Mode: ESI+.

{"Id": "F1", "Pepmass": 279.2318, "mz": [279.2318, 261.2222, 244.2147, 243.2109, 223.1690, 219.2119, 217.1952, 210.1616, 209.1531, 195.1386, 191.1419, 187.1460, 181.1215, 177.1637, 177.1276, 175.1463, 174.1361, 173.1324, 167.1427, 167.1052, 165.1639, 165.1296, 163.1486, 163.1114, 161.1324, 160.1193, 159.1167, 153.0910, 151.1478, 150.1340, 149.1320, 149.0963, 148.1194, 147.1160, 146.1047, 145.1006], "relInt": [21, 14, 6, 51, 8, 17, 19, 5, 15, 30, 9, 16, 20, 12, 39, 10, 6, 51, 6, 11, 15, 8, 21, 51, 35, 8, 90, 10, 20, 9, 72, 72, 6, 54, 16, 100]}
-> Tentatively the lipid FA 18:3 (C18H30O2, [M+H]+). Observed at 4.0 min.
Fragment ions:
- 279.2318 C18H31O2+ (precursor)
- 243.2109 C18H27+ (2 H2O lost)
- 223.1690 C14H23O2+ (C4H8 lost)
- 217.1952 C16H25+ (C2H6O2 lost)
- 209.1531 C13H21O2+ (C5H10 lost)
- 195.1386 C12H19O2+ (C6H12 lost)
- 191.1419 C13H19O+ (C5H12O lost)
- 181.1215 C11H17O2+ (C7H14 lost)
- 177.1637 C13H21+
- 177.1276 C12H17O+
- 167.1427 C11H19O+
- 165.1639 C12H21+
- 163.1486 C12H19+
- 163.1114 C11H15O+
- 161.1324 C12H17+
- 153.0910 C9H13O2+
- 151.1478 C11H19+
- 149.1320 C11H17+
- 149.0963 C10H13O+
- 147.1160 C11H15+
- 145.1006 C11H13+

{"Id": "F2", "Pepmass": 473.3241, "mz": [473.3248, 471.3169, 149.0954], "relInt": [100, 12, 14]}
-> Tentative composition C27H46NaO5+. Observed at 4.5 min.
Fragment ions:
- 473.3248 C27H46NaO5+ (precursor)
- 149.0954 C10H13O+

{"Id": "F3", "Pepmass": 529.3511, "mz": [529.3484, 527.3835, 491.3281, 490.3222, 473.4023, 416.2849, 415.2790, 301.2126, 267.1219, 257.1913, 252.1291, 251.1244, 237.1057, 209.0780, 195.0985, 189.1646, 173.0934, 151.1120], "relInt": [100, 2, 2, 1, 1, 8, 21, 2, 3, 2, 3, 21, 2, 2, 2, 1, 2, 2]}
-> Tentative composition C30H50NaO6+. Observed at 5.5 min.

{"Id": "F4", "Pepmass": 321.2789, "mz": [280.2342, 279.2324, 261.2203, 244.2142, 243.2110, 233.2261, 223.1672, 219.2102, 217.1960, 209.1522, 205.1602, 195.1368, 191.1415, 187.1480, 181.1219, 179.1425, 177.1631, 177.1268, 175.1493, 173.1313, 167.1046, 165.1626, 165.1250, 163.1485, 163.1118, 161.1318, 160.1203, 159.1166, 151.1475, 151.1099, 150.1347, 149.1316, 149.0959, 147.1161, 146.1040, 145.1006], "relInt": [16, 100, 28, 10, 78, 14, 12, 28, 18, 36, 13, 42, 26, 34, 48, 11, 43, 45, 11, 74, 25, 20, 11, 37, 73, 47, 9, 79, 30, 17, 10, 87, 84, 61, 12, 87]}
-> Tentatively the lipid FA 18:3 ester of isopropanol (C21H36O2, [M+H]+). Observed at 5.7 min.
Fragment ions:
- 279.2324 C18H31O2+ (C3H6 lost)
- 261.2203 C18H29O+ (C3H8O lost)
- 243.2110 C18H27+ (C3H10O2 lost)
- 233.2261 C17H29+ (C4H8O2 lost)
- 219.2102 C16H27+
- 209.1522 C13H21O2+
- 195.1368 C12H19O2+
- 181.1219 C11H17O2+
- 179.1425 C12H19O+
- 177.1631 C13H21+
- 177.1268 C12H17O+
- 173.1313 C13H17+
- 165.1626 C12H21+
- 163.1485 C12H19+
- 163.1118 C11H15O+
- 161.1318 C12H17+
- 159.1166 C12H15+
- 151.1475 C11H19+
- 149.1316 C11H17+
- 149.0959 C10H13O+
- 147.1161 C11H15+
- 145.1006 C11H13+

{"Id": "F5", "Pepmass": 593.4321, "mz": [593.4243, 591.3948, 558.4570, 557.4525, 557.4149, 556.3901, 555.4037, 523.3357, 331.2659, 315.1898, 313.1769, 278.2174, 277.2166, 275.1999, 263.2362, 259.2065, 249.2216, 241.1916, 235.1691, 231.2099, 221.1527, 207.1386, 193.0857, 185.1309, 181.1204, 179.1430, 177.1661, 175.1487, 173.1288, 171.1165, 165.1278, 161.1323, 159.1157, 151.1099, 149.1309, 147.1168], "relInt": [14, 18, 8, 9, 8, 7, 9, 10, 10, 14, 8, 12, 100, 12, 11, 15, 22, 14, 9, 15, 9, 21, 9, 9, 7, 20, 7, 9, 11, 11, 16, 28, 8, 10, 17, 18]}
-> By mass alone: 171.1165 C13H15+, 165.1278 C11H17O+, 161.1323 C12H17+, 147.1168 C11H15+. No confident formula. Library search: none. Observed at 5.7 min.

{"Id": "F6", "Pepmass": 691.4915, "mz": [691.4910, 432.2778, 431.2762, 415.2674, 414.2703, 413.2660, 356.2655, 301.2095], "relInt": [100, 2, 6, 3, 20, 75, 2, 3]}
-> Ion C42H68NaO6+, likely [M+Na]+ of C42H68O6; structure open. Class: Steroids and steroid derivatives. Another ion of the same compound would help confirm this. Observed at 5.8 min.
Fragment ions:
- 691.4910 C42H68NaO6+ (precursor)
- 431.2762 C24H40NaO5+

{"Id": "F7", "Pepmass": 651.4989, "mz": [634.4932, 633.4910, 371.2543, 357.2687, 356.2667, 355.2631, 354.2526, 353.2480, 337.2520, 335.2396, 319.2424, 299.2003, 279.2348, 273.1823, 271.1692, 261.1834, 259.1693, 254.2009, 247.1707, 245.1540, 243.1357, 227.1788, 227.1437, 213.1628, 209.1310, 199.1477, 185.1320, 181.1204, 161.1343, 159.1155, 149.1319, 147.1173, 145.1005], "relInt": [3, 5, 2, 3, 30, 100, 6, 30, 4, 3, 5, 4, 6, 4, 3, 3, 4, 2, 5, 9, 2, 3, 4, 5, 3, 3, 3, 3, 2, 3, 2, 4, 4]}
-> Tentative composition C42H67O5+. Observed at 5.8 min.
Fragment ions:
- 355.2631 C24H35O2+
- 353.2480 C24H33O2+
- 319.2424 C24H31+
- 245.1540 C16H21O2+
- 213.1628 C16H21+
- 145.1005 C11H13+

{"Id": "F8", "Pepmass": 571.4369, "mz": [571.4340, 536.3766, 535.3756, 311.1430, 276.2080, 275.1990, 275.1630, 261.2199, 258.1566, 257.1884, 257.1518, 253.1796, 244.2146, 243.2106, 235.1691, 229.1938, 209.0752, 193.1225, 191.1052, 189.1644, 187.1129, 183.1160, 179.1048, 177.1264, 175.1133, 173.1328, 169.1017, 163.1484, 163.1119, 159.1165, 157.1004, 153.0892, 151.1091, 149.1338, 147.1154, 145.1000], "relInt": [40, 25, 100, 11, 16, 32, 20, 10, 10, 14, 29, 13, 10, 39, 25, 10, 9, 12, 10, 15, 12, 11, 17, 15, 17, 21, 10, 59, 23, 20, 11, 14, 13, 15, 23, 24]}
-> Tentative composition C36H59O5+. Observed at 6.2 min.
Fragment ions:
- 571.4340 C36H59O5+ (precursor)
- 276.2080 C18H28O2+•
- 275.1990 C18H27O2+
- 275.1630 C17H23O3+
- 261.2199 C18H29O+
- 257.1884 C18H25O+
- 253.1796 C15H25O3+
- 243.2106 C18H27+
- 235.1691 C15H23O2+
- 229.1938 C17H25+
- 193.1225 C12H17O2+
- 189.1644 C14H21+
- 183.1160 C14H15+
- 177.1264 C12H17O+
- 173.1328 C13H17+
- 169.1017 C13H13+
- 163.1484 C12H19+
- 163.1119 C11H15O+
- 159.1165 C12H15+
- 157.1004 C12H13+
- 145.1000 C11H13+

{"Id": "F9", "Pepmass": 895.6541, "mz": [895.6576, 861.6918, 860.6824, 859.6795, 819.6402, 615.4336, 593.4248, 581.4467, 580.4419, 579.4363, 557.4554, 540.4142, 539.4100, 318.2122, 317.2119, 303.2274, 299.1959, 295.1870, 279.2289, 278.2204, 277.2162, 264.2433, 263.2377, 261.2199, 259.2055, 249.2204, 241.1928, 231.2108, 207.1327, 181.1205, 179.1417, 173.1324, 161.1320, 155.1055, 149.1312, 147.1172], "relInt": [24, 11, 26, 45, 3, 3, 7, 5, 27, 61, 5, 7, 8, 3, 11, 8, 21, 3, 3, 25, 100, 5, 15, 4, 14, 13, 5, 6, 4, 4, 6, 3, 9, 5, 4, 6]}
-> By mass alone: 161.1320 C12H17+, 147.1172 C11H15+. No confident formula. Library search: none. Observed at 6.2 min.

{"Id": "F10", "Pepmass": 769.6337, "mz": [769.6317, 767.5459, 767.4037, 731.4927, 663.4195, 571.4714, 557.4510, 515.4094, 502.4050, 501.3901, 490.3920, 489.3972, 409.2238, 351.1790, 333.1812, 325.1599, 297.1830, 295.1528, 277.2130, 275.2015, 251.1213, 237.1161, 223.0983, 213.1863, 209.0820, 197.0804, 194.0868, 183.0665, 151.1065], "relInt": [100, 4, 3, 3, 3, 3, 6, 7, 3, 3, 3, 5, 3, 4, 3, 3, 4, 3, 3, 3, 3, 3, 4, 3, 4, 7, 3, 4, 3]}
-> Tentative composition C49H85O6+. Observed at 6.3 min.

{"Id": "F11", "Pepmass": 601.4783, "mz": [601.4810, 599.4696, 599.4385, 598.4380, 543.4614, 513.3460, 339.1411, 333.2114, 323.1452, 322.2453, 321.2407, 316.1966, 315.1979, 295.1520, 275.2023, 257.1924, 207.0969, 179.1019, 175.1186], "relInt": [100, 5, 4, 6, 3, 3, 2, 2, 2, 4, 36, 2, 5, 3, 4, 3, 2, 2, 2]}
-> Ion C36H66NaO5+, likely [M+Na]+ of C36H66O5; structure open. Another ion of the same compound would help confirm this. Observed at 6.4 min.
Fragment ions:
- 601.4810 C36H66NaO5+ (precursor)
- 295.1520 C14H24NaO5+

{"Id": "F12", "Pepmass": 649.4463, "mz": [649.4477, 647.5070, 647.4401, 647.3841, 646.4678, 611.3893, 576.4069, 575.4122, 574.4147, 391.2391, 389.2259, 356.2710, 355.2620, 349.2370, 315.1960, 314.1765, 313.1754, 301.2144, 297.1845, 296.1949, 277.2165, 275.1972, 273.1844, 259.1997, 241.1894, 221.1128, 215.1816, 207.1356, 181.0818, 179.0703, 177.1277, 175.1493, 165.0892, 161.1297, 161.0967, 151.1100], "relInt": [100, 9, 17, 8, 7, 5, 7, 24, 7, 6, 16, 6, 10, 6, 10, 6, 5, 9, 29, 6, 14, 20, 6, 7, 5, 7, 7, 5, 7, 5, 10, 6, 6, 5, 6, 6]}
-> Mass differences fit C2H5NO2 to 574.4147. No confident formula. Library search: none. Observed at 6.4 min.

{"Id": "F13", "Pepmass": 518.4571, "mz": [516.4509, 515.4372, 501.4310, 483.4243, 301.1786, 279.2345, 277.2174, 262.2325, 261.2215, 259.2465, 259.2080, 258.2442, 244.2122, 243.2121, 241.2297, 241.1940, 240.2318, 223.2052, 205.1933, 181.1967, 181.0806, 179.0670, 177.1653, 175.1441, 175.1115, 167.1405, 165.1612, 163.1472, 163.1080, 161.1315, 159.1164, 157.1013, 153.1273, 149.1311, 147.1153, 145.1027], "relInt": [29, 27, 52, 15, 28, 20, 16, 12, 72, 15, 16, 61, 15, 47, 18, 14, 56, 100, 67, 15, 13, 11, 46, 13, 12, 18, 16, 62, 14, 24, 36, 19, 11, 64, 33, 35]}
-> Tentative composition C33H60NO3+. Observed at 6.5 min.

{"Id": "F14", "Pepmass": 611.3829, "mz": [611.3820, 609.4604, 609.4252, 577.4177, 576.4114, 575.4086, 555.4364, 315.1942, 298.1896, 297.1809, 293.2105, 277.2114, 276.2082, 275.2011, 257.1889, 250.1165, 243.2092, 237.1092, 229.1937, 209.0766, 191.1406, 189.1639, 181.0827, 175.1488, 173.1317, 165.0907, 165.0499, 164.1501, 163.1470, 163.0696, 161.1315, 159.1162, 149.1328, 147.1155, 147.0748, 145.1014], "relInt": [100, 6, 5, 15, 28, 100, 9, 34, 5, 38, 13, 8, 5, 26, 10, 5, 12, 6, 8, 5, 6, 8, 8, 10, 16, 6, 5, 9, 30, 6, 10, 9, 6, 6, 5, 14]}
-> By mass alone: 173.1317 C13H17+, 161.1315 C12H17+, 159.1162 C12H15+, 149.1328 C11H17+, 145.1014 C11H13+. No confident formula. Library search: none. Observed at 6.6 min.

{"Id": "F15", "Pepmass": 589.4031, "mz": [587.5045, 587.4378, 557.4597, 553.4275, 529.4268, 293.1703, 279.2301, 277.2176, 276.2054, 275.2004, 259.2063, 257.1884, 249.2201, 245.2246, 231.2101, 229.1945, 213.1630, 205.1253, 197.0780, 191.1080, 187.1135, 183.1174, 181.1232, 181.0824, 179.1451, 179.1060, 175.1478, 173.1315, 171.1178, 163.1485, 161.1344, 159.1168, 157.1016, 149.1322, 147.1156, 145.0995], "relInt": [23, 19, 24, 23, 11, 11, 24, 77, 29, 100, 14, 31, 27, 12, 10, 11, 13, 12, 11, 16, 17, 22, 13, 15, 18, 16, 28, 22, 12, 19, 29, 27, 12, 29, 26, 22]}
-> By mass alone: 173.1315 C13H17+, 163.1485 C12H19+, 159.1168 C12H15+, 157.1016 C12H13+, 149.1322 C11H17+. No confident formula. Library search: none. Observed at 6.6 min.

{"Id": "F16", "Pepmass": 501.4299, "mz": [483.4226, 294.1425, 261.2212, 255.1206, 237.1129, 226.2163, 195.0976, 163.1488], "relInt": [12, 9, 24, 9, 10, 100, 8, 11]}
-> The ion is C33H57O3+. Another ion of the same compound would help confirm this. Observed at 6.7 min.

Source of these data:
MS platform: maXis
Study design: Synthetic mixtures of acyl esters were made by esterification with fatty acids of different chain lengths and analysed by LC-MS/MS to create reference MS/MS spectra. These spectra support reverse metabolomics searches of public data. No biological comparison is designed.
Run type: standard
Material: synthetic acyl ester mixture with fatty acid C18:3
Method: LC-MS/MS, maXis Q-ToF, positive mode
Title: Synthetic mixtures of acyl esters
